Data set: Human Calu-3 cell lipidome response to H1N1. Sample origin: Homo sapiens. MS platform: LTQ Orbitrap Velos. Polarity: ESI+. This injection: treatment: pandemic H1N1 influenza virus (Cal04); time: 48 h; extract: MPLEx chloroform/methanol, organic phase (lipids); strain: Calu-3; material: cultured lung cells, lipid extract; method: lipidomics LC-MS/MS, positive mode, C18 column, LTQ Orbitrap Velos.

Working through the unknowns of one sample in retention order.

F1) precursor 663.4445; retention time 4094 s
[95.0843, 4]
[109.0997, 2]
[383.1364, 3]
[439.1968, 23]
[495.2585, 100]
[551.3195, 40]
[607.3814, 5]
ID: Ranked ion formulas (unconfirmed): C38H63O9+ (79% of fragment height). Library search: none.

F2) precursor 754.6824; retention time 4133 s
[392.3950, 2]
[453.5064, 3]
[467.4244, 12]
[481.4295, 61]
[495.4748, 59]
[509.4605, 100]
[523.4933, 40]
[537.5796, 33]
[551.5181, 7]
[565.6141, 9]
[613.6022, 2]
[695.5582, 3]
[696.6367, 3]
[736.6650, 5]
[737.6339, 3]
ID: Ranked ion formulas (unconfirmed): C48H88N3O3+ (73% of fragment height). If right, neutral C48H87N3O3, [M+H]+. Assuming C48H88N3O3+: fragments: 551.5181 C39H67O+, 495.4748 C32H63O3+, 467.4244 C33H55O+. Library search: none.

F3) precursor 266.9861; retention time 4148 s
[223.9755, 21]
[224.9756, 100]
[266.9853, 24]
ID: Reads as inorganic or metal-containing ion. Confidence 0.80.

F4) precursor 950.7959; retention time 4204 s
[293.2122, 2]
[294.2661, 3]
[311.3158, 3]
[339.3915, 2]
[462.4280, 3]
[490.5319, 2]
[546.5234, 4] = C36H68NO2+
[601.4268, 3]
[602.5128, 15] = C38H68NO4+
[603.6222, 32]
[604.5610, 92]
[605.5792, 100]
[606.2454, 3]
[625.4926, 2]
[627.5315, 7] = C41H71O4+
[628.6156, 4]
[629.6802, 8]
[649.6415, 6]
[650.5531, 21]
[651.5986, 31] = C44H77NO2+•
[891.7277, 2]
[894.7654, 4] = C54H105NO6P+
[907.7097, 3]
[915.7378, 4]
[932.3129, 9]
[933.0398, 10]
[933.8228, 74]
[934.5127, 4]
ID: Tentative composition C57H109NO7P+. This scan alone may not settle the call. Confidence 0.72.

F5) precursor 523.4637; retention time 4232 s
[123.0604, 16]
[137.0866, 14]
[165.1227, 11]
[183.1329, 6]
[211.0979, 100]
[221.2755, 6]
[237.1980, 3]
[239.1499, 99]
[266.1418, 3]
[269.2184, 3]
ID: Tentative composition C33H61O4+. What was isolated is the M+2 isotope of that ion.

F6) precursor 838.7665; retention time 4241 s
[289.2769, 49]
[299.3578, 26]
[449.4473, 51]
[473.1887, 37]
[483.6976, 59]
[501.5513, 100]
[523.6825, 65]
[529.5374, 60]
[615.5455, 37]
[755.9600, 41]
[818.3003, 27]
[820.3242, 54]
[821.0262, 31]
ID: Tentative composition C52H102NO6+. What was isolated is the M+2 isotope of that ion.

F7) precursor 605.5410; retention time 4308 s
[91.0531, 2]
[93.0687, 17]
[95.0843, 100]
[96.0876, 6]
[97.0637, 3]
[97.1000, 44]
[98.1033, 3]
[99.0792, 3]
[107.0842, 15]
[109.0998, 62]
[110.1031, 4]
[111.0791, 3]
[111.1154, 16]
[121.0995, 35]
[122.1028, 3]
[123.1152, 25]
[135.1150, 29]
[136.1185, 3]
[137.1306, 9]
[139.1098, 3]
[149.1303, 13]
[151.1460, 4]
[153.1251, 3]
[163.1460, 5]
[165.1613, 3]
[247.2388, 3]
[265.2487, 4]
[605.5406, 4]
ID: Tentative composition C39H71O4+. What was isolated is the M+2 isotope of that ion.

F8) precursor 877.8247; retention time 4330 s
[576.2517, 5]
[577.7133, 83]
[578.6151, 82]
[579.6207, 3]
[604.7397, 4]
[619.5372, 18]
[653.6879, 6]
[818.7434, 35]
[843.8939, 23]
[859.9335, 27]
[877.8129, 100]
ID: Composition C56H109O6+; not identified further. This scan alone may not settle the call.
